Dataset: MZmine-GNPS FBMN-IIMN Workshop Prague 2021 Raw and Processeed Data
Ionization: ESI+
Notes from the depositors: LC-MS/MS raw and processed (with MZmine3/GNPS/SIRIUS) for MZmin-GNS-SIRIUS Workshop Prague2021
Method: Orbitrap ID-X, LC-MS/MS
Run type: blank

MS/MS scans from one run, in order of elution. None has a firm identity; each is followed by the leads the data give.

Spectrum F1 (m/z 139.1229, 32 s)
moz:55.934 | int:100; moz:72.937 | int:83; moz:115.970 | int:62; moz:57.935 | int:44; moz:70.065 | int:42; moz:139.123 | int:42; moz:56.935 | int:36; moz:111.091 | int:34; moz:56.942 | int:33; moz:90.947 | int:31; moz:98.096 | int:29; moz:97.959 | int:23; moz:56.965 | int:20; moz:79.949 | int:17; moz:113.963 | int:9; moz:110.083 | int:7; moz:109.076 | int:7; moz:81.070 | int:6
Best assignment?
Ion formula probably C8H15N2+. Much of the strong signal is not assigned to this ion.

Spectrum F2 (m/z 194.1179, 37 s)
moz:135.044 | int:100 | assignment:C8H7O2+ loss of C3H9N; moz:58.065 | int:33 | assignment:C3H8N+; moz:107.049 | int:32 | assignment:C7H7O+ loss of C4H9NO; moz:118.954 | int:9; moz:82.933 | int:9; moz:142.978 | int:6; moz:128.986 | int:5; moz:124.967 | int:3
What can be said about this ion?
[M]+ of C11H16NO2; a weak lead is (4-carboxyphenyl)methyl-trimethylazanium, C[N+](C)(C)Cc1ccc(C(=O)O)cc1 or something close to it. Confidence 0.52.
Chance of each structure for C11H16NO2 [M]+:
- 45% (4-carboxyphenyl)methyl-trimethylazanium, C[N+](C)(C)Cc1ccc(C(=O)O)cc1
- 6% (3-carboxyphenyl)methyl-trimethylazanium, C[N+](C)(C)Cc1cccc(C(=O)O)c1
- 49% other

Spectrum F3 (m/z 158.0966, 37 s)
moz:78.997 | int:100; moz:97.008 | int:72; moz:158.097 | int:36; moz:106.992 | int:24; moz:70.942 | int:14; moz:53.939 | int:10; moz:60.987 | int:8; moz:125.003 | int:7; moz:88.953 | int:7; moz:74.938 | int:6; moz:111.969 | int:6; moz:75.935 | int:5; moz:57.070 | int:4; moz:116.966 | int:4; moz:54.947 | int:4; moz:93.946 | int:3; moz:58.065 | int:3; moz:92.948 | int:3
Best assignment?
Ion formula probably C11H12N+. This spectrum alone may not be enough to confirm it. Much of the strong signal is not assigned to this ion.

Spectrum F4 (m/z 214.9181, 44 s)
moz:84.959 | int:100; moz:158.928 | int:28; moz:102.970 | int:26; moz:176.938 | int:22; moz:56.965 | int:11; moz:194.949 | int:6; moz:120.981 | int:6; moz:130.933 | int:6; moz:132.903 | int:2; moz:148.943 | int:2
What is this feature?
Likely inorganic or metal-containing ion. Confidence 0.80.

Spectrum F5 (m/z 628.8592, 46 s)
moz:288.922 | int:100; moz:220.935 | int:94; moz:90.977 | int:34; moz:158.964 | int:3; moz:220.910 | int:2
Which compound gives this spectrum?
Likely inorganic or metal-containing ion. Confidence 0.80.

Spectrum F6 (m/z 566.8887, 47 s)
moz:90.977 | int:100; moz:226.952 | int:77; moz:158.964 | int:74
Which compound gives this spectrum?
Likely inorganic or metal-containing ion. Confidence 0.80.

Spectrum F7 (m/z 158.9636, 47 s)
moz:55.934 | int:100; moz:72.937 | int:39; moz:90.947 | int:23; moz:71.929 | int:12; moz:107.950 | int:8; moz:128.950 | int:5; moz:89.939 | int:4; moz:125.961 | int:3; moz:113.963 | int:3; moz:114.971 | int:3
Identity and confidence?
Likely inorganic or metal-containing ion. Confidence 0.80.

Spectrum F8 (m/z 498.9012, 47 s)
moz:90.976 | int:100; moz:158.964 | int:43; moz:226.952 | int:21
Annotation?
Likely salt cluster ion: C7H3O10F6Na6+. Confidence 0.96.

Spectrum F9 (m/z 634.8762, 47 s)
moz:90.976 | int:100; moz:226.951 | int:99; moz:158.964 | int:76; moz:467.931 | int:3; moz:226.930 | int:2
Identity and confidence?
Likely inorganic or metal-containing ion. Confidence 0.80.

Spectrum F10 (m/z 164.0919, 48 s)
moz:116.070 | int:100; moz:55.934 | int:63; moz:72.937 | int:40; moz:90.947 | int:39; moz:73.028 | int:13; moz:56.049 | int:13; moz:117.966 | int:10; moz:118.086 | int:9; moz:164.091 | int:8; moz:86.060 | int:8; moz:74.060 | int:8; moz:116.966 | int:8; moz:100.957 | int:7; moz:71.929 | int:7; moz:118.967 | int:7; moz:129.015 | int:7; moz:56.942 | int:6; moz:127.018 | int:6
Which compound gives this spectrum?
Likely formula C6H13NO4 ([M+H]+, ion C6H14NO4+). Much of the strong signal is not assigned to this ion.

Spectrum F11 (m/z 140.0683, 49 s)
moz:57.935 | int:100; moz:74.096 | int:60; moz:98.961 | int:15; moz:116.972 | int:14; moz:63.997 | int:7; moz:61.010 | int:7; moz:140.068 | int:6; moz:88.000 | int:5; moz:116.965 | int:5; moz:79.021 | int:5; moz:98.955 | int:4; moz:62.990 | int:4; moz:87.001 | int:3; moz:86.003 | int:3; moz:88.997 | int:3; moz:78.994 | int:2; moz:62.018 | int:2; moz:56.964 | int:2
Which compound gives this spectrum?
Likely inorganic or metal-containing ion. A better scan would help confirm this. Confidence 0.77.

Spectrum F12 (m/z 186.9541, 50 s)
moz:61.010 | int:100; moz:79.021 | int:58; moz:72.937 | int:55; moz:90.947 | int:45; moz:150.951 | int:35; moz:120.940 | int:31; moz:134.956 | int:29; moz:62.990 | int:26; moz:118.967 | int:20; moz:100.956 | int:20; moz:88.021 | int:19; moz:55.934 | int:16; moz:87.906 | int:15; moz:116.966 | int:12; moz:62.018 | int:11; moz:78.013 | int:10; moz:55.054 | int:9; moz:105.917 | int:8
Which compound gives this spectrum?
Likely inorganic or metal-containing ion. Confidence 0.80.

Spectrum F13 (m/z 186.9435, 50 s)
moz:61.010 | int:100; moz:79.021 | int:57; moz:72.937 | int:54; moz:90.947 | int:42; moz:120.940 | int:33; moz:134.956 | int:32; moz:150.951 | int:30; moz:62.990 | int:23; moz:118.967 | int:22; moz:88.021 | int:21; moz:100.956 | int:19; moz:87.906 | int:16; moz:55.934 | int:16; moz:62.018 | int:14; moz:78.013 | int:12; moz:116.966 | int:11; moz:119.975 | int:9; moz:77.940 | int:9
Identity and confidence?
Likely inorganic or metal-containing ion. Confidence 0.65.

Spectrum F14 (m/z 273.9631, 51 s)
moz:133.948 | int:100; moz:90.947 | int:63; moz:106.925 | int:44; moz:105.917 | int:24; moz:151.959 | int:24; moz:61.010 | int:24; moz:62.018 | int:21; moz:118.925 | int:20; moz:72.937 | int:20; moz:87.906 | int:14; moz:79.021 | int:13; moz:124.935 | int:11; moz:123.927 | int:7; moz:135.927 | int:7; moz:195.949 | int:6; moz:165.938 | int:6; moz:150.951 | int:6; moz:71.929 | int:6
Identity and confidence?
Likely inorganic or metal-containing ion. Confidence 0.80.

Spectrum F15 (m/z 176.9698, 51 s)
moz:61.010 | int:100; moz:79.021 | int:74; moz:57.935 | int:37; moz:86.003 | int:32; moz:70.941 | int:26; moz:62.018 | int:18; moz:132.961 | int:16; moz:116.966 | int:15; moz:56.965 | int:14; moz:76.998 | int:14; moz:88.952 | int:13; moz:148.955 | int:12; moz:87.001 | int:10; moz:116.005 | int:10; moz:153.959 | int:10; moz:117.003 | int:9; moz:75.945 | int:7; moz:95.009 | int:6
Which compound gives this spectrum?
Likely inorganic or metal-containing ion. A better scan would help confirm this. Confidence 0.78.

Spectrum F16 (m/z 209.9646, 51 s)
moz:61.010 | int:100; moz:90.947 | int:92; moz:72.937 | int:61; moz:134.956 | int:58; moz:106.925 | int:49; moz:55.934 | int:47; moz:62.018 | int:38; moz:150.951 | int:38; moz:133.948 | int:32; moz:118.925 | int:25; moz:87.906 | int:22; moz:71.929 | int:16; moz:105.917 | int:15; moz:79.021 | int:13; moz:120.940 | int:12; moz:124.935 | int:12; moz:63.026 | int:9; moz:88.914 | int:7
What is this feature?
Likely inorganic or metal-containing ion. Confidence 0.80.

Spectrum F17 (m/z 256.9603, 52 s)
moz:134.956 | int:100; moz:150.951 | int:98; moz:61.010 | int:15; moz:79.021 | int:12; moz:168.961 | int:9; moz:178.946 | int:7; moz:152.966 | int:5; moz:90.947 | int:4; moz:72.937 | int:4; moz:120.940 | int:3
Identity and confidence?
Likely inorganic or metal-containing ion. Confidence 0.80.

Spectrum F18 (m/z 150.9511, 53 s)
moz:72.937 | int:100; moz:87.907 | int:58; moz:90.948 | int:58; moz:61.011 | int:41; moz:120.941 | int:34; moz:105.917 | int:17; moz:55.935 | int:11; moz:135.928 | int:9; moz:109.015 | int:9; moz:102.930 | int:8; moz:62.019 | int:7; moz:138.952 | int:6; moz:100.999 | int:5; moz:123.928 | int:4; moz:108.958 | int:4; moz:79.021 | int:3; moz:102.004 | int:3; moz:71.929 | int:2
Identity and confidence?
Likely inorganic or metal-containing ion. Confidence 0.80.

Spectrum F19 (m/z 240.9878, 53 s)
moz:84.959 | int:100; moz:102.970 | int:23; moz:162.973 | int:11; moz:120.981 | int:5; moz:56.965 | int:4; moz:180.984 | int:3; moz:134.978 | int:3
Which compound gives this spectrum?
Likely inorganic or metal-containing ion. A better scan would help confirm this. Confidence 0.78.

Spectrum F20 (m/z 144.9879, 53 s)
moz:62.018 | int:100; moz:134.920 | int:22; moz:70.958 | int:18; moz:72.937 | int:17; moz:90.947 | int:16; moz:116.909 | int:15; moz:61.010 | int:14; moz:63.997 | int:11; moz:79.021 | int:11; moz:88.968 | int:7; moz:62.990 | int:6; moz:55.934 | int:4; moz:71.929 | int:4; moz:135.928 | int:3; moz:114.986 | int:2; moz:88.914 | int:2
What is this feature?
Likely inorganic or metal-containing ion. Confidence 0.80.

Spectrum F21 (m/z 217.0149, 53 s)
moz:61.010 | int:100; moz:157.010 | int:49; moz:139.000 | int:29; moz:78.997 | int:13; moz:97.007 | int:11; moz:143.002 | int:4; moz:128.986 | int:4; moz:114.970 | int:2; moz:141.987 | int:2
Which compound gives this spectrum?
Formula candidates: C12H9S2+ 0.23. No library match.

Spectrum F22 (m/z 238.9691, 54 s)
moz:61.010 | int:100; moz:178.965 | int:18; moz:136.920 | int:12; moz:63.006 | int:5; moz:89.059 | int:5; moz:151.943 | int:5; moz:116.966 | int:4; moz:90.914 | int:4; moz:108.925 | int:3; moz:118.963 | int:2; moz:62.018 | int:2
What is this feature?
Likely inorganic or metal-containing ion. Confidence 0.80.

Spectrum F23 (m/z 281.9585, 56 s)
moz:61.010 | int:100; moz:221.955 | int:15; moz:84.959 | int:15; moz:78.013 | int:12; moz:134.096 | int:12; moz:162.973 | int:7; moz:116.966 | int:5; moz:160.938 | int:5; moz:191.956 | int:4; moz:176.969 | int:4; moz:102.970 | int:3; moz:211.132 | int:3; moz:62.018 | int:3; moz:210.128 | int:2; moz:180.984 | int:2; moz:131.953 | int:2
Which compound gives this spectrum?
Formula candidates: C11H9BrNOS+ 0.46. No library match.

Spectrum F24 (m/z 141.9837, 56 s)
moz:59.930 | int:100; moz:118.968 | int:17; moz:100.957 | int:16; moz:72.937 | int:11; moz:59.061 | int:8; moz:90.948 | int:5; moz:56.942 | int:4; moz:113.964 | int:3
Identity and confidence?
Likely inorganic or metal-containing ion. Confidence 0.80.

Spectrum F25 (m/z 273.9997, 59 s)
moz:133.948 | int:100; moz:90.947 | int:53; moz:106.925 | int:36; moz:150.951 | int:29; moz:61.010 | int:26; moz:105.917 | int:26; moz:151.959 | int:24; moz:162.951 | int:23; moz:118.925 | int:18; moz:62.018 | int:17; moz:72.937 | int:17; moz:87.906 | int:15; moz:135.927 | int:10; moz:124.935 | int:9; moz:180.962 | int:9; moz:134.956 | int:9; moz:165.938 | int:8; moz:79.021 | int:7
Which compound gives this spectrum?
Likely inorganic or metal-containing ion. Confidence 0.80.
